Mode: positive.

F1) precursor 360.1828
{"mass": [86.097,105.036,110.072,124.044,140.067,149.082,163.077,185.171,203.101,215.148], "abundance": [18,29,16,13,12,15,100,12,18,15], "assignment": ["C5H12N+","","","","","C6H13O4+","C10H11O2+ (loss of C10H15NO3)","","",""]}
What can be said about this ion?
Ion formula C20H26NO5+; adduct and structure open. This scan alone may not settle the call. Confidence 0.92. Elutes at 2.2 min.
Structure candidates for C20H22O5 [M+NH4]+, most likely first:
Di(propylene glycol) dibenzoate, CC(COCC(C)OC(=O)c1ccccc1)OC(=O)c1ccccc1: 0.12
2-(2-benzoyloxypropoxy)propyl benzoate, CC(COC(=O)c1ccccc1)OCC(C)OC(=O)c1ccccc1: 0.03
other: 0.85

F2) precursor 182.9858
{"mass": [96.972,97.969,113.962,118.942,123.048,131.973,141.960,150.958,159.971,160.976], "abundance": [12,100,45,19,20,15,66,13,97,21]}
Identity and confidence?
Reads as inorganic or metal-containing ion. Confidence 0.65. Elutes at 2.2 min.

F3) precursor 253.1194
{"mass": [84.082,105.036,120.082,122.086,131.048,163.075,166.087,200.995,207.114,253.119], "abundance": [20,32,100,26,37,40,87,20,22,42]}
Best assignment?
[M+H]+ of C12H16N2O4; a weak lead is Ser-phe, NC(CO)C(=O)NC(Cc1ccccc1)C(=O)O or something close to it. Elutes at 2.2 min.

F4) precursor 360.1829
{"mass": [105.033,112.085,116.071,163.075,164.078,173.096,185.170,214.928,215.138,326.177], "abundance": [46,10,20,100,21,13,11,10,12,10], "assignment": ["C7H5O+","","C5H10NO2+","C10H11O2+ (loss of C10H15NO3)","","C12H13O+ (loss of C8H13NO4)","","","",""]}
Best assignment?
Ion formula C20H26NO5+; adduct and structure open. This scan alone may not settle the call. Confidence 0.95. Elutes at 2.2 min.
Structure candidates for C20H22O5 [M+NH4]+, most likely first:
Di(propylene glycol) dibenzoate, CC(COCC(C)OC(=O)c1ccccc1)OC(=O)c1ccccc1: 0.30
3-(2-benzoyloxypropoxy)propyl benzoate, CC(COCCCOC(=O)c1ccccc1)OC(=O)c1ccccc1: 0.11
2-(2-benzoyloxypropoxy)propyl benzoate, CC(COC(=O)c1ccccc1)OCC(C)OC(=O)c1ccccc1: 0.03
other: 0.56

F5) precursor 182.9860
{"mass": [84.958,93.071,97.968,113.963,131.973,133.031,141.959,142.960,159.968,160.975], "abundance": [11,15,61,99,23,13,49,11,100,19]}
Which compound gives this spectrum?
Reads as inorganic or metal-containing ion. Confidence 0.80. Elutes at 2.3 min.

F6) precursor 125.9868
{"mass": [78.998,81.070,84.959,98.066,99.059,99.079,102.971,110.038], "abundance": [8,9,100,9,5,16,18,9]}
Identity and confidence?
Reads as inorganic or metal-containing ion. Confidence 0.80. Elutes at 2.3 min.

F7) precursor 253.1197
{"mass": [84.959,85.081,120.081,131.048,137.052,147.046,149.012,166.086,207.112,253.123], "abundance": [20,14,100,23,16,16,18,90,16,39], "assignment": ["","","C8H10N+ (loss of C4H7NO4)","","","","","C9H12NO2+ (loss of C3H5NO2)","C11H15N2O2+ (loss of CH2O2)",""]}
Annotation?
[M+H]+ of C12H16N2O4; a weak lead is Ser-phe, NC(CO)C(=O)NC(Cc1ccccc1)C(=O)O or something close to it. Likely class: Carboxylic acids and derivatives. Confidence 0.58. Elutes at 2.3 min.
Structure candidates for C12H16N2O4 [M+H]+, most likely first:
Ser-phe, NC(CO)C(=O)NC(Cc1ccccc1)C(=O)O: 0.22
other: 0.78

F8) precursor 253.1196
{"mass": [86.095,109.100,120.081,152.059,166.005,166.086,167.091,207.113,235.107,253.121], "abundance": [12,13,38,9,9,100,17,20,10,37], "assignment": ["","","C8H10N+ (loss of C4H7NO4)","","","C9H12NO2+ (loss of C3H5NO2)","","C11H15N2O2+ (loss of CH2O2)","","C12H17N2O4+ precursor"]}
Annotation?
Ion C12H17N2O4+, likely [M+H]+ of C12H16N2O4; structure open. Likely class: Carboxylic acids and derivatives. Confidence 0.82. Elutes at 2.3 min.
Structure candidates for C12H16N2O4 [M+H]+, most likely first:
Ser-phe, NC(CO)C(=O)NC(Cc1ccccc1)C(=O)O: 0.15
other: 0.85

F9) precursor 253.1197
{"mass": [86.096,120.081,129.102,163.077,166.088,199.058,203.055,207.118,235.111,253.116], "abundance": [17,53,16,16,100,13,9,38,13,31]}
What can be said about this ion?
Ion formula probably C12H17N2O4+. Elutes at 2.3 min.

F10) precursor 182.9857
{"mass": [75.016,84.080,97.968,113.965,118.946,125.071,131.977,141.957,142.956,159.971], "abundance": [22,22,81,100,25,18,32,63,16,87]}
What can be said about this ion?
Reads as inorganic or metal-containing ion. Confidence 0.65. Elutes at 2.3 min.

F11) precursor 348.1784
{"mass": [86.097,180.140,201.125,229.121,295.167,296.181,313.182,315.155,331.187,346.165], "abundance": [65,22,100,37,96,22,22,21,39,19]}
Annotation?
Small ions: 86.097 C5H12N+. Elutes at 2.3 min.

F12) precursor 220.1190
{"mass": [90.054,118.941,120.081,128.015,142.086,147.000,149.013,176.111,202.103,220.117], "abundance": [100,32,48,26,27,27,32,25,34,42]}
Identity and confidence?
Tentatively pantothenic acid, CC(C)(CO)C(O)C(=O)NCCC(=O)O (C9H17NO5, [M+H]+). Some main peaks are unassigned, so the spectrum may be mixed. Elutes at 2.3 min.

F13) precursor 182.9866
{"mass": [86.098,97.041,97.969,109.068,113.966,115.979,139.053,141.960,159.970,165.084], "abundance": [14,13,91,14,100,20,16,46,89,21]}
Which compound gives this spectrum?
Reads as inorganic or metal-containing ion. This scan alone may not settle the call. Confidence 0.78. Elutes at 2.3 min.

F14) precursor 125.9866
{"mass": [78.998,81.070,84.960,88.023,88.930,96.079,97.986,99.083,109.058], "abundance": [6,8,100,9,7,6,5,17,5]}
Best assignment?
Reads as inorganic or metal-containing ion. This scan alone may not settle the call. Confidence 0.78. Elutes at 2.3 min.

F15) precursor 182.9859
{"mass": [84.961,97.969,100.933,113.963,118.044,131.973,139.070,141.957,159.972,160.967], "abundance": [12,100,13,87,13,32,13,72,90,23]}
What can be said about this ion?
Reads as inorganic or metal-containing ion. Confidence 0.80. Elutes at 2.3 min.

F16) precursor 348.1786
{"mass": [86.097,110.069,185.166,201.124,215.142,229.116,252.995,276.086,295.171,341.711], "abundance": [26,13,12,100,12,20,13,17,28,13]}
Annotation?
Ion formula probably C14H26N3O7+. This spectrum alone may not be enough to confirm it. Elutes at 2.3 min.

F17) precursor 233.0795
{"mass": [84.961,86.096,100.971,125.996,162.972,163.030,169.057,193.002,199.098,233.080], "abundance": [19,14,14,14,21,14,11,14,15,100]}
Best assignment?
Small ions: 86.096 C5H12N+. Elutes at 2.4 min.

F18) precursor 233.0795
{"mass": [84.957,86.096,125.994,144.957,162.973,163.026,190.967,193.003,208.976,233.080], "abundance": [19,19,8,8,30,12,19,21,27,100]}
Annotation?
Not annotated. Elutes at 2.4 min.

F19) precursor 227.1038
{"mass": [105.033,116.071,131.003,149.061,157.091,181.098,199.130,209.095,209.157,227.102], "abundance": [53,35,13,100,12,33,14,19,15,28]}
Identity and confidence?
Ion formula probably C10H15N2O4+. Some main peaks are unassigned, so the spectrum may be mixed. Elutes at 2.4 min.

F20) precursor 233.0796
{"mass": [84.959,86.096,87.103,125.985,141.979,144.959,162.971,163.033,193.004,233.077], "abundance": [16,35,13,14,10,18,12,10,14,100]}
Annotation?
No annotation. Elutes at 2.4 min.

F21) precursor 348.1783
{"mass": [86.096,88.042,141.102,185.165,186.112,201.125,229.124,295.166,296.178,330.168], "abundance": [58,21,18,22,27,100,20,41,17,21], "assignment": ["C5H12N+","","C7H13N2O+","C10H21N2O+ (loss of C4H5NO6)","","C9H17N2O3+ (loss of C5H9NO4)","","","","C14H24N3O6+ (loss of H2O)"]}
Best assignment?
Ion formula probably C14H26N3O7+. Confidence 0.59. Elutes at 2.4 min.
Structure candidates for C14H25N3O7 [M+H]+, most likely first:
Asp-Leu-Thr, CC(C)CC(NC(=O)C(N)CC(=O)O)C(=O)NC(C(=O)O)C(C)O: 0.14
Asp-Ile-Thr, CCC(C)C(NC(=O)C(N)CC(=O)O)C(=O)NC(C(=O)O)C(C)O: 0.11
Leu-Asp-Thr, CC(C)CC(N)C(=O)NC(CC(=O)O)C(=O)NC(C(=O)O)C(C)O: 0.04
other: 0.71

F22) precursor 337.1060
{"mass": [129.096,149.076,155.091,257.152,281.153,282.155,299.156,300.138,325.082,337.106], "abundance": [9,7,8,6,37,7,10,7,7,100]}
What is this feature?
Ion formula probably C18H18NaO5+. Another ion of the same compound would help confirm this. Elutes at 2.4 min.

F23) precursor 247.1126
{"mass": [87.055,104.053,116.071,131.988,147.117,182.079,199.110,213.116,229.126,247.113], "abundance": [10,29,100,12,11,10,18,11,14,34], "assignment": ["C3H7N2O+ (loss of C7H12O2S)","C4H10NS+ (loss of C6H9NO3)","C5H10NO2+ (loss of C5H9NOS)","","","","","","","C10H19N2O3S+ precursor"]}
What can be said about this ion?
Ion C10H19N2O3S+, likely [M+H]+ of C10H18N2O3S; structure open. This scan alone may not settle the call. Confidence 0.80. Elutes at 2.4 min.
Structure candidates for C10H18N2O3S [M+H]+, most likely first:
Methionylproline, CSCCC(N)C(=O)N1CCCC1C(=O)O: 0.28
other: 0.72

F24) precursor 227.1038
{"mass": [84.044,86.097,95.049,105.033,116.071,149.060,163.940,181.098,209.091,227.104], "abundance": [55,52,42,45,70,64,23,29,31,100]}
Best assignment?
Ion formula C10H15N2O4+; adduct and structure open. Elutes at 2.4 min.

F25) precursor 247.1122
{"mass": [84.078,86.096,104.053,105.059,116.070,125.071,129.105,156.108,199.105,247.113], "abundance": [14,7,61,8,100,9,9,6,10,21], "assignment": ["","","C4H10NS+ (loss of C6H9NO3)","","C5H10NO2+ (loss of C5H9NOS)","C6H9N2O+ (loss of C4H10O2S)","","","","C10H19N2O3S+ precursor"]}
Best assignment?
Ion C10H19N2O3S+, likely [M+H]+ of C10H18N2O3S; structure open. Confidence 0.82. Elutes at 2.4 min.
Structure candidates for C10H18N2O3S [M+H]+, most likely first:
Methionylproline, CSCCC(N)C(=O)N1CCCC1C(=O)O: 0.38
other: 0.62

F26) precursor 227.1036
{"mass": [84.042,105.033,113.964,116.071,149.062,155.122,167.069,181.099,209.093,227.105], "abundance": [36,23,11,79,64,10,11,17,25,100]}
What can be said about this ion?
Losses from the precursor: H2O to 209.093. Small ions: 116.071 C5H10NO2+. Elutes at 2.4 min.

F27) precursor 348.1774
{"mass": [86.097,120.067,185.163,201.124,229.121,293.148,295.166,313.183,329.176,331.190], "abundance": [81,15,21,100,35,17,83,16,16,19], "assignment": ["C5H12N+","","","C9H17N2O3+ (loss of C5H9NO4)","C13H15N3O+•","","","","",""]}
What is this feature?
Ion formula probably C14H26N3O7+. Confidence 0.63. Elutes at 2.4 min.
Structure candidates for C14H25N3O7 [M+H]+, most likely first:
Asp-Leu-Thr, CC(C)CC(NC(=O)C(N)CC(=O)O)C(=O)NC(C(=O)O)C(C)O: 0.14
Asp-Ile-Thr, CCC(C)C(NC(=O)C(N)CC(=O)O)C(=O)NC(C(=O)O)C(C)O: 0.10
Leu-Asp-Thr, CC(C)CC(N)C(=O)NC(CC(=O)O)C(=O)NC(C(=O)O)C(C)O: 0.07
Ile-Asp-Thr, CCC(C)C(N)C(=O)NC(CC(=O)O)C(=O)NC(C(=O)O)C(C)O: 0.05
other: 0.64

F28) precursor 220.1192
{"mass": [90.055,91.056,116.034,116.073,120.077,124.075,142.088,184.099,202.109,220.118], "abundance": [67,6,13,7,6,10,14,20,27,100], "assignment": ["C3H8NO2+ (loss of C6H10O3)","","C4H6NO3+ (loss of C5H12O2)","","","C7H10NO+ (loss of C2H8O4)","","","C9H16NO4+ (loss of H2O)","C9H18NO5+ precursor"]}
What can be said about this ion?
Tentatively pantothenic acid, CC(C)(CO)C(O)C(=O)NCCC(=O)O (C9H17NO5, [M+H]+). Confidence 0.58. Elutes at 2.4 min.
Structure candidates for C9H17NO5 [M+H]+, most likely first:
pantothenic acid, CC(C)(CO)C(O)C(=O)NCCC(=O)O: 0.58
other: 0.42

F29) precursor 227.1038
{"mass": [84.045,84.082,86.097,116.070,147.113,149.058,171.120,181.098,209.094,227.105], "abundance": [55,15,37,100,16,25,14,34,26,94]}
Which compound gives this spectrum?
Losses from the precursor: H2O to 209.094, CH2O2 to 181.098. Ranked ion formulas (unconfirmed): C10H15N2O4+ 0.92. Top candidate: [M+H]+ of C10H14N2O4. Assuming C10H15N2O4+: main product ions: 181.098 C9H13N2O2+, 116.070 C5H10NO2+, 86.097 C5H12N+, 84.082 C5H10N+, 84.045 C4H6NO+. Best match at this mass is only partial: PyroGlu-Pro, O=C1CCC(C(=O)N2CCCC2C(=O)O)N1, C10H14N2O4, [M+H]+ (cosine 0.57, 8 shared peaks). Elutes at 2.4 min.

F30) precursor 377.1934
{"mass": [84.080,198.113,215.139,216.124,293.151,325.181,341.173,342.177,359.182,377.195], "abundance": [19,17,19,57,40,13,100,18,54,22], "assignment": ["C5H10N+","C10H16NO3+ (loss of C6H13NO5)","C10H19N2O3+ (loss of C6H10O5)","C10H18NO4+ (loss of C6H11NO4)","C15H21N2O4+ (loss of CH8O4)","","","","C16H27N2O7+ (loss of H2O)","C16H29N2O8+ precursor"]}
Best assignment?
Ion C16H29N2O8+, likely [M+H]+ of C16H28N2O8; structure open. Confidence 0.86. Elutes at 2.5 min.
Structure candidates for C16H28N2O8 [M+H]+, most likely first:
CC(C)C(NCC(=O)C(O)C(O)C(O)CO)C(=O)N1CCCC1C(=O)O (in silico): 0.09
CC(C)C(NCC1(O)OC(CO)C(O)C1O)C(=O)N1CCCC1C(=O)O (in silico): 0.05
other: 0.86

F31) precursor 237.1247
{"mass": [84.081,86.096,110.070,120.081,121.086,129.103,166.086,167.088,191.126,237.126], "abundance": [16,19,6,100,10,10,93,19,7,11], "assignment": ["C5H10N+ (loss of C7H7NO3)","","","C8H10N+ (loss of C4H7NO3)","","C6H13N2O+ (loss of C6H4O2)","C9H12NO2+ (loss of C3H5NO)","","","C12H17N2O3+ precursor"]}
What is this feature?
[M+H]+ of C12H16N2O3; a weak lead is Ala-phe, CC(N)C(=O)NC(Cc1ccccc1)C(=O)O or something close to it. This scan alone may not settle the call. Confidence 0.54. Elutes at 2.5 min.
Structure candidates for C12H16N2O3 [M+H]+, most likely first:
Ala-phe, CC(N)C(=O)NC(Cc1ccccc1)C(=O)O: 0.29
beta-Ala-Phe, NCCC(=O)NC(Cc1ccccc1)C(=O)O: 0.19
other: 0.52

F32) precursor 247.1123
{"mass": [86.094,104.053,105.055,110.071,116.071,117.075,125.071,199.109,230.090,247.112], "abundance": [4,56,3,4,100,6,4,10,3,34], "assignment": ["","C4H10NS+ (loss of C6H9NO3)","","","C5H10NO2+ (loss of C5H9NOS)","","","C9H15N2O3+ (loss of CH4S)","","C10H19N2O3S+ precursor"]}
What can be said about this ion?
Likely Methionylproline, CSCCC(N)C(=O)N1CCCC1C(=O)O or a close isomer (C10H18N2O3S, [M+H]+). Confidence 0.76. Elutes at 2.5 min.
Structure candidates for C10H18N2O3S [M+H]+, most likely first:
Methionylproline, CSCCC(N)C(=O)N1CCCC1C(=O)O: 0.76
other: 0.24

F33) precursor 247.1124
{"mass": [84.081,86.097,104.053,105.055,116.071,117.072,125.073,199.110,201.123,247.113], "abundance": [5,9,65,5,100,6,5,11,3,36], "assignment": ["C5H10N+ (loss of C5H9NO3S)","C5H12N+ (loss of C5H7NO3S)","C4H10NS+ (loss of C6H9NO3)","","C5H10NO2+ (loss of C5H9NOS)","","","","","C10H19N2O3S+ precursor"]}
What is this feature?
Likely Methionylproline, CSCCC(N)C(=O)N1CCCC1C(=O)O or a close isomer (C10H18N2O3S, [M+H]+). Confidence 0.76. Elutes at 2.5 min.
Structure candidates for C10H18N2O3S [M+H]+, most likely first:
Methionylproline, CSCCC(N)C(=O)N1CCCC1C(=O)O: 0.76
other: 0.24

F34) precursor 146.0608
{"mass": [86.096,91.054,92.058,117.057,118.066,119.070,124.056,146.061], "abundance": [4,18,3,15,100,7,2,93], "assignment": ["","C7H7+ (loss of C2HNO)","","C8H7N+•","C8H8N+ (loss of CO)","","","C9H8NO+ precursor"]}
Annotation?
Ion formula C9H8NO+; adduct and structure open. This scan alone may not settle the call. Confidence 0.98. Elutes at 2.5 min.

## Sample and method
Source: Homo sapiens
Instrument: maXis
Study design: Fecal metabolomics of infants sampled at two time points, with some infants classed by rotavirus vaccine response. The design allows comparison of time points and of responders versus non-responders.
Material: stool
Extract: ethanol extraction
Clinical group: rotavirus vaccine non-responder
Recent antibiotic use: Never
Study: CMI - UVA Fecal Metabolomics 10.11.2018
